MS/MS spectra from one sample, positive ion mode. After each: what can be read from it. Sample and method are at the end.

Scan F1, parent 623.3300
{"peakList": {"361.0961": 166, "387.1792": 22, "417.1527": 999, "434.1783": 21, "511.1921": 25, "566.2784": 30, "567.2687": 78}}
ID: Ranked ion formulas (unconfirmed): C33H53O7P2+, score 0.14. Retention time: 60.5 min.

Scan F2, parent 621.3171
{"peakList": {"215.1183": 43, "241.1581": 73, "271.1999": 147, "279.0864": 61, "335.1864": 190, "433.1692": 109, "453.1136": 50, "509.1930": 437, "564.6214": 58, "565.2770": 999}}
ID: The ion is C33H51O7P2+. A better scan would help confirm this. Retention time: 59.7 min.

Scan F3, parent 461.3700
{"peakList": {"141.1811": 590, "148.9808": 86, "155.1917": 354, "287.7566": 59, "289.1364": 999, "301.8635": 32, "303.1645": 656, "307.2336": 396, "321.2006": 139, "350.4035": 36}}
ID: Tentative composition C29H49O4+. A better scan would help confirm this. Some main peaks are unassigned, so the spectrum may be mixed. Retention time: 60.2 min.

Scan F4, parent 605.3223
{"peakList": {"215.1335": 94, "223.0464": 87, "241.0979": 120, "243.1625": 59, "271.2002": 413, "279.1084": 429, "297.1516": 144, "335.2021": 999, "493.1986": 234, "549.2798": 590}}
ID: The ion is C33H51O6P2+. A better scan would help confirm this. Retention time: 60.9 min.

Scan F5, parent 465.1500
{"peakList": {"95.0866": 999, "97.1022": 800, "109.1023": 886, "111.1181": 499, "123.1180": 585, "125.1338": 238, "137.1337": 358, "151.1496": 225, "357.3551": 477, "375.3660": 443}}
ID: Small ions: 125.1338 C9H17+, 111.1181 C8H15+, 97.1022 C7H13+. Retention time: 60.1 min.

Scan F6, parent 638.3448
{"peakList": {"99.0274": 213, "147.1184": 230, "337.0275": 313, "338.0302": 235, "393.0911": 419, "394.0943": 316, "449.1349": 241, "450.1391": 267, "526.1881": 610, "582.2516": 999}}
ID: Tentative composition C33H54NO7P2+. This ion alone may not settle the call. Retention time: 60.6 min.

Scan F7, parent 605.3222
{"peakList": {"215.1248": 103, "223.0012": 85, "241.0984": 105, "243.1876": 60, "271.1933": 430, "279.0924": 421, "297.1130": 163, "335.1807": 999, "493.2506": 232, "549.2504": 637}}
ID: Tentative composition C33H51O6P2+. A better scan would help confirm this. (p = 0.89). Retention time: 59.9 min.
Possible structures for C33H50O6P2 [M+H]+ (probability): Bis (2,4-di-tert-butylphenyl) pentaerythritol diphosphite, CC(C)(C)c1ccc(OP2OCC3(CO2)COP(Oc2ccc(C(C)(C)C)cc2C(C)(C)C)OC3)c(C(C)(C)C)c1, p=42%; CC(C)Cc1ccc(OP2OCC3(COP(Oc4ccc(C(C)(C)C)cc4CC(C)C)OC3)CO2)c(C(C)(C)C)c1, p=7%; CC(C)(C)c1cccc(C(C)(C)C)c1OP1OCC2(CO1)COP(Oc1c(C(C)(C)C)cccc1C(C)(C)C)OC2, p=6%; CC(C)(C)c1ccc(OP2COC3(CO2)COP(Oc2ccc(C(C)(C)C)cc2C(C)(C)C)OC3)c(C(C)(C)C)c1, p=3%; CC(C)(C)c1ccc(C(C)(C)C)c(OP2OCC3(CO2)COP(Oc2cc(C(C)(C)C)ccc2C(C)(C)C)OC3)c1, p=3%; none of these, p=39%

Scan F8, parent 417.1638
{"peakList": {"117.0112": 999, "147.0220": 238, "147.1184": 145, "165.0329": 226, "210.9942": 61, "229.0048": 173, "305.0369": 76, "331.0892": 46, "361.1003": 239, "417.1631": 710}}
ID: Tentatively CC(C)(C)c1ccc(OP2OCC3(COP(O)OC3)CO2)c(C(C)(C)C)c1 or a related isomer (C19H30O6P2, [M+H]+). (p = 0.52). Retention time: 59.3 min.
Assigned peaks: 417.1631: C19H31O6P2+ precursor; 361.1003: C15H23O6P2+; 331.0892: C14H21O5P2+; 305.0369: C11H15O6P2+; 147.1184: C11H15+; 147.0220: C5H8O3P+
Possible structures for C19H30O6P2 [M+H]+ (probability): CC(C)(C)c1ccc(OP2OCC3(COP(O)OC3)CO2)c(C(C)(C)C)c1, p=35%; CC(C)(C)c1cccc(C(C)(C)C)c1OP1OCC2(COP(O)OC2)CO1 (in silico), p=3%; none of these, p=62%

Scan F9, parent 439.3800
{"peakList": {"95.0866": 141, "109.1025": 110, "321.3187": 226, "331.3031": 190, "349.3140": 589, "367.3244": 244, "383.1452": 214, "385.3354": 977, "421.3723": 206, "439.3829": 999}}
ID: Mass differences fit H2O to 421.3723. Ranked ion formulas (unconfirmed): C27H51O4+, score 0.84. If right, neutral C27H50O4, [M+H]+. If C27H51O4+: fragment formulas: 421.3723 C27H49O3+, 385.3354 C23H45O4+, 367.3244 C23H43O3+, 349.3140 C23H41O2+, 321.3187 C22H41O+, 109.1025 C8H13+, 95.0866 C7H11+. Retention time: 61.0 min.

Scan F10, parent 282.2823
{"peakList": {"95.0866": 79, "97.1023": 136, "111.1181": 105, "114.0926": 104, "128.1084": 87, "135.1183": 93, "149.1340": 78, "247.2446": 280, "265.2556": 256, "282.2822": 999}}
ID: Tentatively the lipid FA 18:1 amide (C18H35NO, [M+H]+). (p = 0.53). Retention time: 61.2 min.
Assigned peaks: 282.2822: C18H36NO+ precursor; 265.2556: C18H33O+; 247.2446: C18H31+; 149.1340: C11H17+; 135.1183: C10H15+; 128.1084: C7H14NO+; 114.0926: C6H12NO+; 111.1181: C8H15+; 97.1023: C7H13+; 95.0866: C7H11+

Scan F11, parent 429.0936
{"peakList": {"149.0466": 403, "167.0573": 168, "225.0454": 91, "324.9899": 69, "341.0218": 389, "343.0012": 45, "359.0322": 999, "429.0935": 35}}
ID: Reads as siloxane background ion. (p = 0.95). Retention time: 60.1 min.

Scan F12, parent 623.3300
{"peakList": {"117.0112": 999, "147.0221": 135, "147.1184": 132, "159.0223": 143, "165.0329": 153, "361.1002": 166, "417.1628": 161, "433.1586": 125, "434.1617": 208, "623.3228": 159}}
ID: Ranked ion formulas (unconfirmed): C33H53O7P2+, score 0.18. Retention time: 59.2 min.

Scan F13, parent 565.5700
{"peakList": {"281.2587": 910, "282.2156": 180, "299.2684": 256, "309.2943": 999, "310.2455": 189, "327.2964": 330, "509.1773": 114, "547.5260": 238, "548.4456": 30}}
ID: Tentatively N-[2-(hexadecanoylamino)ethyl]octadecanamide, CCCCCCCCCCCCCCCCCC(=O)NCCNC(=O)CCCCCCCCCCCCCCC or a related isomer (C36H72N2O2, [M+H]+). A better scan would help confirm this. (p = 0.69). Retention time: 61.0 min.
Assigned peaks: 309.2943: C19H37N2O+; 281.2587: C17H33N2O+
Possible structures for C36H72N2O2 [M+H]+ (probability): N-[2-(hexadecanoylamino)ethyl]octadecanamide, CCCCCCCCCCCCCCCCCC(=O)NCCNC(=O)CCCCCCCCCCCCCCC, p=69%; none of these, p=31%

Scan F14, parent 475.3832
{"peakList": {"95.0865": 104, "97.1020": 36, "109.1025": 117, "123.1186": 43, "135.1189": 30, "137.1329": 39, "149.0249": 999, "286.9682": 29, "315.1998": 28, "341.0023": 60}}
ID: Likely formula C30H50O4 ([M+H]+, ion C30H51O4+). Likely class: Benzene and substituted derivatives. (p = 0.94). Retention time: 60.3 min.
Assigned peaks: 149.0249: C8H5O3+; 123.1186: C9H15+; 109.1025: C8H13+; 95.0865: C7H11+
Possible structures for C30H50O4 [M+H]+ (probability): Diundecyl phthalate, CCCCCCCCCCCOC(=O)c1ccccc1C(=O)OCCCCCCCCCCC, p=30%; bis(9-methyldecyl) benzene-1,2-dicarboxylate, CC(C)CCCCCCCCOC(=O)c1ccccc1C(=O)OCCCCCCCCC(C)C, p=11%; 2-docosoxycarbonylbenzoic acid, CCCCCCCCCCCCCCCCCCCCCCOC(=O)c1ccccc1C(=O)O, p=8%; 1-O-decyl 2-O-dodecyl benzene-1,2-dicarboxylate, CCCCCCCCCCCCOC(=O)c1ccccc1C(=O)OCCCCCCCCCC, p=5%; diundecan-2-yl benzene-1,2-dicarboxylate, CCCCCCCCCC(C)OC(=O)c1ccccc1C(=O)OC(C)CCCCCCCCC, p=4%; none of these, p=42%

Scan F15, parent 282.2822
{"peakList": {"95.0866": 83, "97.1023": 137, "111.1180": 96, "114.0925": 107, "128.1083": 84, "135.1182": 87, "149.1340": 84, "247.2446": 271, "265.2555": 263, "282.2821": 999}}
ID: Tentatively the lipid FA 18:1 amide (C18H35NO, [M+H]+). (p = 0.53). Retention time: 59.1 min.
Assigned peaks: 282.2821: C18H36NO+ precursor; 265.2555: C18H33O+; 247.2446: C18H31+; 149.1340: C11H17+; 135.1182: C10H15+; 128.1083: C7H14NO+; 114.0925: C6H12NO+; 111.1180: C8H15+; 97.1023: C7H13+; 95.0866: C7H11+

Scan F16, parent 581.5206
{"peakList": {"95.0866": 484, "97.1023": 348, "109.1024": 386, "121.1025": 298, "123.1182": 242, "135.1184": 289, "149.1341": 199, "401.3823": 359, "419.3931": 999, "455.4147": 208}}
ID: Tentative composition C36H69O5+. (p = 0.65). Retention time: 61.1 min.
Assigned peaks: 455.4147: C28H55O4+; 419.3931: C28H51O2+; 149.1341: C11H17+; 135.1184: C10H15+; 123.1182: C9H15+; 121.1025: C9H13+; 109.1024: C8H13+; 97.1023: C7H13+; 95.0866: C7H11+

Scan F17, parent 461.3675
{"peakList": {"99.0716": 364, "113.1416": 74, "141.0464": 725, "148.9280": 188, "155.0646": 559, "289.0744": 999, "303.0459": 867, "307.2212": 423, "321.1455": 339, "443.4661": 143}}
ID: Tentative composition C29H49O4+. A better scan would help confirm this. Some main peaks are unassigned, so the spectrum may be mixed. Retention time: 61.2 min.

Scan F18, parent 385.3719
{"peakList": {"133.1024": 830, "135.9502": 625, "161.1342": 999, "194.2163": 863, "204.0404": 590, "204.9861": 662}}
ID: Tentative composition C24H49O3+. A better scan would help confirm this. Retention time: 59.7 min.

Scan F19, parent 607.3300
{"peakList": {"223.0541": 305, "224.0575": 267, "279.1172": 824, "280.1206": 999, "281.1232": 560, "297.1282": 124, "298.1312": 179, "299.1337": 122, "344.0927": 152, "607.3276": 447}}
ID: Tentative composition C33H51O6P2+. What was isolated is the M+2 isotope of that ion. (p = 0.60). Retention time: 60.7 min.

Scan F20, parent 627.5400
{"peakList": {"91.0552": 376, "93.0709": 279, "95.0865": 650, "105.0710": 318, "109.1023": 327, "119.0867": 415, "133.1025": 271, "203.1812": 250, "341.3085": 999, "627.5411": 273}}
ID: Tentative composition C41H71O4+. Retention time: 60.2 min.
Assigned peaks: 627.5411: C41H71O4+ precursor; 341.3085: C21H41O3+; 203.1812: C15H23+; 133.1025: C10H13+; 119.0867: C9H11+; 109.1023: C8H13+; 105.0710: C8H9+; 95.0865: C7H11+; 93.0709: C7H9+; 91.0552: C7H7+

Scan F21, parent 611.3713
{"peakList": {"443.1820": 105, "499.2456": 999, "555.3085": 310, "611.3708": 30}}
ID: Tentative composition C40H52O3P+. Likely class: Benzene and substituted derivatives. (p = 0.66). Retention time: 59.9 min.
Assigned peaks: 611.3708: C40H52O3P+ precursor; 555.3085: C36H44O3P+; 499.2456: C32H36O3P+; 443.1820: C28H28O3P+
Possible structures for C40H51O3P [M+H]+ (probability): CC(C)(C)c1ccc(OP(Oc2ccc(-c3ccccc3)cc2)Oc2ccc(C(C)(C)C)cc2C(C)(C)C)c(C(C)(C)C)c1 (in silico), p=10%; none of these, p=90%

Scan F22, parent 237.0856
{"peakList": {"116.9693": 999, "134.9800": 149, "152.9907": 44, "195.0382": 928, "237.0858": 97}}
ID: Reads as calcium adduct ion (CaC8H21O3S+). (p = 0.93). Retention time: 61.2 min.

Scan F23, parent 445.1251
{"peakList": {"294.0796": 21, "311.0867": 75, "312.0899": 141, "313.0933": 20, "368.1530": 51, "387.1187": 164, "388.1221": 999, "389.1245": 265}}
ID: Reads as metal adduct ion. (p = 0.52). Retention time: 59.9 min.

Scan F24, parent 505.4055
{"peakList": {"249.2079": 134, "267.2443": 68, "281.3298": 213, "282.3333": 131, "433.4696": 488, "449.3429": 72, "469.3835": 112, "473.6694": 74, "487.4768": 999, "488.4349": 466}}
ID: Tentative composition C30H53N2O4+. A better scan would help confirm this. Some main peaks are unassigned, so the spectrum may be mixed. Retention time: 60.8 min.

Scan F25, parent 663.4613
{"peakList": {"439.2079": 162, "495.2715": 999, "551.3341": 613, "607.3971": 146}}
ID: Likely Tris(2,4-di-tert-butylphenyl)phosphate, CC(C)(C)c1ccc(OP(=O)(Oc2ccc(C(C)(C)C)cc2C(C)(C)C)Oc2ccc(C(C)(C)C)cc2C(C)(C)C)c(C(C)(C)C)c1 (C42H63O4P, [M+H]+). Likely class: Organic phosphoric acids and derivatives. (p = 0.80). Retention time: 60.4 min.
Assigned peaks: 607.3971: C38H56O4P+; 551.3341: C34H48O4P+; 495.2715: C30H40O4P+; 439.2079: C26H32O4P+
Possible structures for C42H63O4P [M+H]+ (probability): Tris(2,4-di-tert-butylphenyl)phosphate, CC(C)(C)c1ccc(OP(=O)(Oc2ccc(C(C)(C)C)cc2C(C)(C)C)Oc2ccc(C(C)(C)C)cc2C(C)(C)C)c(C(C)(C)C)c1, p=80%; tris(3,5-ditert-butylphenyl) phosphate, CC(C)(C)c1cc(OP(=O)(Oc2cc(C(C)(C)C)cc(C(C)(C)C)c2)Oc2cc(C(C)(C)C)cc(C(C)(C)C)c2)cc(C(C)(C)C)c1, p=4%; none of these, p=16%

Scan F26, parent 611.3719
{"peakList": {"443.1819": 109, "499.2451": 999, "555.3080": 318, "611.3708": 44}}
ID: Tentative composition C40H52O3P+. Likely class: Benzene and substituted derivatives. (p = 0.66). Retention time: 60.9 min.
Assigned peaks: 611.3708: C40H52O3P+ precursor; 555.3080: C36H44O3P+; 499.2451: C32H36O3P+; 443.1819: C28H28O3P+
Possible structures for C40H51O3P [M+H]+ (probability): CC(C)(C)c1ccc(OP(Oc2ccc(-c3ccccc3)cc2)Oc2ccc(C(C)(C)C)cc2C(C)(C)C)c(C(C)(C)C)c1 (in silico), p=10%; none of these, p=90%

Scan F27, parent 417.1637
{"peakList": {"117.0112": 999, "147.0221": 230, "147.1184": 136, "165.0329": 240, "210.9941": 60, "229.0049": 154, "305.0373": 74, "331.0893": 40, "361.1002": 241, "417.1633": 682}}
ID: Tentatively CC(C)(C)c1ccc(OP2OCC3(COP(O)OC3)CO2)c(C(C)(C)C)c1 or a related isomer (C19H30O6P2, [M+H]+). (p = 0.52). Retention time: 60.3 min.
Assigned peaks: 417.1633: C19H31O6P2+ precursor; 361.1002: C15H23O6P2+; 305.0373: C11H15O6P2+; 210.9941: C5H9O5P2+; 147.1184: C11H15+; 147.0221: C5H8O3P+
Possible structures for C19H30O6P2 [M+H]+ (probability): CC(C)(C)c1ccc(OP2OCC3(COP(O)OC3)CO2)c(C(C)(C)C)c1, p=35%; CC(C)(C)c1cccc(C(C)(C)C)c1OP1OCC2(COP(O)OC2)CO1 (in silico), p=3%; none of these, p=62%

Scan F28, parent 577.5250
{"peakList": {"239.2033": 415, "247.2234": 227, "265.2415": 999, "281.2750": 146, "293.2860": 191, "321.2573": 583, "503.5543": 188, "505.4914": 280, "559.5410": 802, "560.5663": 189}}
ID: The ion is C37H69O4+. A better scan would help confirm this. Some main peaks are unassigned, so the spectrum may be mixed. Retention time: 59.8 min.

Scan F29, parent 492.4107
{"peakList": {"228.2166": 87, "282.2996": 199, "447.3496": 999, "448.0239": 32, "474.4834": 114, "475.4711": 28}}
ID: Ranked ion formulas (unconfirmed): C30H54NO4+, score 0.11. Retention time: 60.5 min.

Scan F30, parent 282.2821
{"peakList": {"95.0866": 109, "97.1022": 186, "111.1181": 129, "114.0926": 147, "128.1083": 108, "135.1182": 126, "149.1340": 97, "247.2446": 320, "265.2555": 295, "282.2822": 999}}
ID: Tentatively the lipid FA 18:1 amide (C18H35NO, [M+H]+). (p = 0.53). Retention time: 60.2 min.
Assigned peaks: 282.2822: C18H36NO+ precursor; 265.2555: C18H33O+; 247.2446: C18H31+; 149.1340: C11H17+; 135.1182: C10H15+; 128.1083: C7H14NO+; 114.0926: C6H12NO+; 111.1181: C8H15+; 97.1022: C7H13+; 95.0866: C7H11+

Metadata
Organism or sample type: Mus musculus
Instrument: LTQ Orbitrap Velos
Preparation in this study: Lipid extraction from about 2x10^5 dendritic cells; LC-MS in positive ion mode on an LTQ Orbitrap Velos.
Method: lipidomics, positive mode, LTQ Orbitrap Velos
Material: dendritic cells
Time: 12 h
Treatment: West Nile virus wild type (WNV-NY)
Project: Mouse dendritic cell lipidome response to wild-type West Nile virus (WNV-NY)
Keywords: omics, proteomics, West Nile virus
Repository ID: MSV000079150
